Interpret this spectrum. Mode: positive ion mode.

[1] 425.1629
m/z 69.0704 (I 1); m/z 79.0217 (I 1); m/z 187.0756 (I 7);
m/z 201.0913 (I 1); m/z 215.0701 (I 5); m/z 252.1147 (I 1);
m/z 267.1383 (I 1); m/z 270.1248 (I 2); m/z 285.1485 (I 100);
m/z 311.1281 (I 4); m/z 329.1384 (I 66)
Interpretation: Candidate ion formulas, none certain: C21H29O7S+ (93% of fragment height). Top candidate: [M+H]+ of C21H28O7S. If C21H29O7S+: fragments: 329.1384 C19H21O5+, 285.1485 C18H21O3+, 215.0701 C13H11O3+, 187.0756 C12H11O2+. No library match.
